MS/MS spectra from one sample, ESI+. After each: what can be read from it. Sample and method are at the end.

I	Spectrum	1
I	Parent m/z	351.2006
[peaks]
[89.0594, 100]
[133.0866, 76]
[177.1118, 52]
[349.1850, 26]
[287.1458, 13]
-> Best ion formula, uncertain: C16H31O8+. Retention 3.7 min.
Peak assignments: 177.1118 = C8H17O4+; 133.0866 = C6H13O3+; 89.0594 = C4H9O2+

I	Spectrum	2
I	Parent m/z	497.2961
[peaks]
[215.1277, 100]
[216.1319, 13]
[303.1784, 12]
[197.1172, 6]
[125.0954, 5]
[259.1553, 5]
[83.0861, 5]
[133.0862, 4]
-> Likely formula C23H44O11 ([M+H]+, ion C23H45O11+). Retention 4.4 min.
Candidates for C23H44O11 [M+H]+, with the chance of each: O=C(CCCCCCCC(=O)OCCOCCOCCOCCO)OCCOCCOCCO (in silico) 0.08; O=C(O)CCCCCCCC(=O)OCCOCCOCCOCCOCCOCCOCCO (in silico) 0.05; other 0.87
Peak assignments: 215.1277 = C11H19O4+; 197.1172 = C11H17O3+; 125.0954 = C8H13O+; 83.0861 = C6H11+

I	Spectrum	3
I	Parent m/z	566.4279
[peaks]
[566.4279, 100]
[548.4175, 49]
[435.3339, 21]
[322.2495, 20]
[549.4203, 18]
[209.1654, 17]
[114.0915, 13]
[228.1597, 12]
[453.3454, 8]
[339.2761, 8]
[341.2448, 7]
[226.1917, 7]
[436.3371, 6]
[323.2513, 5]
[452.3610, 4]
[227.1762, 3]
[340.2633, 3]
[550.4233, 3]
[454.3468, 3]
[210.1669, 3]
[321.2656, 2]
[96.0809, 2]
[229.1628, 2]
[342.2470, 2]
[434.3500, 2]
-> Likely formula C30H55N5O5 ([M+H]+, ion C30H56N5O5+). Retention 3.7 min.
Candidates for C30H55N5O5 [M+H]+, with the chance of each: O=C1CCCCCNC(=O)CCCCCNC(=O)CCCCCNC(=O)CCCCCNC(=O)CCCCCN1 0.45; other 0.55
Peak assignments: 566.4279 = C30H56N5O5+ (precursor); 548.4175 = C30H54N5O4+ (H2O lost); 228.1597 = C12H22NO3+; 226.1917 = C12H24N3O+; 209.1654 = C12H21N2O+; 114.0915 = C6H12NO+; 96.0809 = C6H10N+

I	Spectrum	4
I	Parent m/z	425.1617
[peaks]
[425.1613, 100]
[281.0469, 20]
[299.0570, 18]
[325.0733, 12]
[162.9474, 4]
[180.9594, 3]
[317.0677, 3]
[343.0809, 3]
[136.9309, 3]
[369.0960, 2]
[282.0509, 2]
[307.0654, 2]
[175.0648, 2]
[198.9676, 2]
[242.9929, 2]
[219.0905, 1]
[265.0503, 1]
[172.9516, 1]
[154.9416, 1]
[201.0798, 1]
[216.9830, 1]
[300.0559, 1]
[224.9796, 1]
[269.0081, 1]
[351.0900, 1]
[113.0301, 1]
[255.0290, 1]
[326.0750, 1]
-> Likely metal adduct ion. Retention 4.5 min.

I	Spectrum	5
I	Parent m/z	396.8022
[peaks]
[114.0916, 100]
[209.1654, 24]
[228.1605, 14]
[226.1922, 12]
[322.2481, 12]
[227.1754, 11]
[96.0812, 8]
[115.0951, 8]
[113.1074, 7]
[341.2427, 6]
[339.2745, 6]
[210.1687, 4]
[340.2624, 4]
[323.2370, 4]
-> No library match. No confident formula. Retention 4.0 min.

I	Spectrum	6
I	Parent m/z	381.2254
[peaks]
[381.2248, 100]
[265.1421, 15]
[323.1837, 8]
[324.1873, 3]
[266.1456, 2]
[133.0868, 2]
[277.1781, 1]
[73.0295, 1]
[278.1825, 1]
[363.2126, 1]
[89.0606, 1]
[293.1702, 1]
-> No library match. No confident formula. Retention 3.8 min.

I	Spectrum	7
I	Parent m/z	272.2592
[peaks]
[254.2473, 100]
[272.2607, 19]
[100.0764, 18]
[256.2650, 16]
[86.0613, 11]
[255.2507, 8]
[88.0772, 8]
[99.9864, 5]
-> Best ion formula, uncertain: C16H34NO2+. A better scan would help confirm this. Retention 5.4 min.
Peak assignments: 272.2607 = C16H34NO2+ (precursor); 254.2473 = C16H32NO+ (H2O lost); 100.0764 = C5H10NO+

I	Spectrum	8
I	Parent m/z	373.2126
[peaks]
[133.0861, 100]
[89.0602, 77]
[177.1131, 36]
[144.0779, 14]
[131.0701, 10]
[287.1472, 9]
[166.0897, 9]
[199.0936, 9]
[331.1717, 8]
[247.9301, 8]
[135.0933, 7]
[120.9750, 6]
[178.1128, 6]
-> Probably not a sample metabolite as such: magnesium adduct ion, MgC17H35NO4S+. Retention 3.7 min.

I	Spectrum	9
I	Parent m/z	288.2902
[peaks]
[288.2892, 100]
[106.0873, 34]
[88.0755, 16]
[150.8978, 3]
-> Composition C17H38NO2+; not identified further. Retention 5.5 min.

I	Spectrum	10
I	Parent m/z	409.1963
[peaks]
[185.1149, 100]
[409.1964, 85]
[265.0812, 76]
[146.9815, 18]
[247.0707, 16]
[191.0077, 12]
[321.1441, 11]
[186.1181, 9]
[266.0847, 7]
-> Tentatively bis[2-(2-butoxyethoxy)ethyl] hydrogen phosphate, CCCCOCCOCCOP(=O)(O)OCCOCCOCCCC (C16H35O8P, [M+Na]+). Class: Organic phosphoric acids and derivatives. Retention 4.5 min.
Candidates for C16H35O8P [M+Na]+, with the chance of each: bis[2-(2-butoxyethoxy)ethyl] hydrogen phosphate, CCCCOCCOCCOP(=O)(O)OCCOCCOCCCC 0.69; other 0.31
Peak assignments: 409.1964 = C16H35NaO8P+ (precursor); 321.1441 = C12H27NaO6P+ (C4H8O2 lost); 265.0812 = C8H19NaO6P+; 247.0707 = C8H17NaO5P+; 191.0077 = C4H9NaO5P+; 185.1149 = C8H18NaO3+; 146.9815 = C2H5NaO4P+

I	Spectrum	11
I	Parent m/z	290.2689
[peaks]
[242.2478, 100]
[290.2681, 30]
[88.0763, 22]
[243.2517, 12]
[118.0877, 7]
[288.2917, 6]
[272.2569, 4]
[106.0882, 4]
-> Best ion formula, uncertain: C16H36NO3+. Retention 5.4 min.
Candidates for C16H36NO3 [M]+, with the chance of each: dodecyl-hydroxy-bis(2-hydroxyethyl)azanium, CCCCCCCCCCCC[N+](O)(CCO)CCO 0.43; other 0.57
Peak assignments: 290.2681 = C16H36NO3+ (precursor); 242.2478 = C15H32NO+ (CH4O2 lost); 88.0763 = C4H10NO+

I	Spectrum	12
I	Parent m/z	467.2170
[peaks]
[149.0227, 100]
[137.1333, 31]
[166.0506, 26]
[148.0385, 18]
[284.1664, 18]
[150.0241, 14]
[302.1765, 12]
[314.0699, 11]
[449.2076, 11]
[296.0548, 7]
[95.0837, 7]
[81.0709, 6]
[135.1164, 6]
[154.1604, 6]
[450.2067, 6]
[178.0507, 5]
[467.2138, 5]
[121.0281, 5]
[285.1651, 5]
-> Best ion formula, uncertain: C26H31N2O6+. This ion alone may not settle the call. Retention 4.8 min.
Peak assignments: 467.2138 = C26H31N2O6+ (precursor); 449.2076 = C26H29N2O5+ (H2O lost); 302.1765 = C21H22N2+•; 296.0548 = C16H10NO5+; 166.0506 = C8H8NO3+; 149.0227 = C8H5O3+; 148.0385 = C8H6NO2+; 137.1333 = C10H17+; 135.1164 = C10H15+; 121.0281 = C7H5O2+

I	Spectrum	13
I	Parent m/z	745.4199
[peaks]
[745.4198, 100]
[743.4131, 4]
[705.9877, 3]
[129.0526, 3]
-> Best ion formula, uncertain: C32H66NaO17+. A better scan would help confirm this. Retention 3.8 min.

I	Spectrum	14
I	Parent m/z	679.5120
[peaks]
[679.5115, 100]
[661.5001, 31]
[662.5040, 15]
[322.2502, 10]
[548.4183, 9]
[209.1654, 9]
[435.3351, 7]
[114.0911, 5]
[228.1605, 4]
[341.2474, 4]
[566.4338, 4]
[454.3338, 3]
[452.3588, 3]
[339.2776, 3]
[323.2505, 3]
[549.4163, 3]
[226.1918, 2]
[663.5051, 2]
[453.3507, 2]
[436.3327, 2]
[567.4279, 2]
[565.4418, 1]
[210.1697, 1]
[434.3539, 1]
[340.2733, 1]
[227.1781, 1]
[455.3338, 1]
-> Best ion formula, uncertain: C36H67N6O6+. Retention 3.9 min.
Peak assignments: 679.5115 = C36H67N6O6+ (precursor); 661.5001 = C36H65N6O5+ (H2O lost); 567.4279 = C34H55N4O3+; 565.4418 = C30H57N6O4+; 452.3588 = C24H46N5O3+; 435.3351 = C26H45NO4+•; 341.2474 = C23H33O2+; 322.2502 = C20H34O3+•; 226.1918 = C12H24N3O+; 209.1654 = C12H21N2O+; 114.0911 = C6H12NO+

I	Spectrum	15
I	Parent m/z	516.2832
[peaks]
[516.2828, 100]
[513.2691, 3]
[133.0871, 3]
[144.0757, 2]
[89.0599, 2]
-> Best ion formula, uncertain: C22H46NO10S+. A better scan would help confirm this. Retention 4.0 min.

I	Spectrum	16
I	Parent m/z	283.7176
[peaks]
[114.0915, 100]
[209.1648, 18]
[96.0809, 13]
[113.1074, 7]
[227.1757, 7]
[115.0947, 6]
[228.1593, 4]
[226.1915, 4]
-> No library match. No confident formula. Retention 3.7 min.

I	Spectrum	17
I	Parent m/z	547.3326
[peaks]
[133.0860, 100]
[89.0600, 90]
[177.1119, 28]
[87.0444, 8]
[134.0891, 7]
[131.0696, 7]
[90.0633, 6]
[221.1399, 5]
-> Tentatively dodecaethylene glycol, OCCOCCOCCOCCOCCOCCOCCOCCOCCOCCOCCOCCO (C24H50O13, [M+H]+). Class: Organooxygen compounds. Retention 3.5 min.
Candidates for C24H50O13 [M+H]+, with the chance of each: dodecaethylene glycol, OCCOCCOCCOCCOCCOCCOCCOCCOCCOCCOCCOCCO 0.69; other 0.31
Peak assignments: 177.1119 = C8H17O4+; 133.0860 = C6H13O3+; 131.0696 = C6H11O3+; 89.0600 = C4H9O2+; 87.0444 = C4H7O2+

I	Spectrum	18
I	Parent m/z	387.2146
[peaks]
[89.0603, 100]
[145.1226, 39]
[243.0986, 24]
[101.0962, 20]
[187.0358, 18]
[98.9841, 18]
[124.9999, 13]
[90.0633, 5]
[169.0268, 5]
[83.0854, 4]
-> Likely bis[2-(2-butoxyethoxy)ethyl] hydrogen phosphate, CCCCOCCOCCOP(=O)(O)OCCOCCOCCCC (C16H35O8P, [M+H]+). Class: Organic phosphoric acids and derivatives. Retention 4.5 min.
Candidates for C16H35O8P [M+H]+, with the chance of each: bis[2-(2-butoxyethoxy)ethyl] hydrogen phosphate, CCCCOCCOCCOP(=O)(O)OCCOCCOCCCC 0.70; other 0.30
Peak assignments: 243.0986 = C8H20O6P+ (piece *OP(=O)(O)OCCOCCOCCCC); 187.0358 = C4H12O6P+; 169.0268 = C4H10O5P+; 145.1226 = C8H17O2+ (piece *CCOCCOCCCC); 124.9999 = C2H6O4P+; 101.0962 = C6H13O+ (piece *CCOCCCC); 98.9841 = H4O4P+; 89.0603 = C4H9O2+; 83.0854 = C6H11+

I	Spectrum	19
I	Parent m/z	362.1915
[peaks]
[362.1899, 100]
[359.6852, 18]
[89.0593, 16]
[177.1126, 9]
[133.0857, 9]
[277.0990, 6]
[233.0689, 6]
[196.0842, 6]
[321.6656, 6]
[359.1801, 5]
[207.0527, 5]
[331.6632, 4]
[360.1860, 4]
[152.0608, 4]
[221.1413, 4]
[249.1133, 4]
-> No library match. No confident formula. Retention 3.7 min.

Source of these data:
Source given for the study: Marine Sediment
Acquired on: impact
Study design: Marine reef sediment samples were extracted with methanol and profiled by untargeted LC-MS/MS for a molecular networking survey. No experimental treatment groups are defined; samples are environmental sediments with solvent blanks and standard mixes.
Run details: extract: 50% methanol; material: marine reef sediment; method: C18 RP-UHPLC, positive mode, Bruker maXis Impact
Study: SEED Sediment Samples Dec 2018
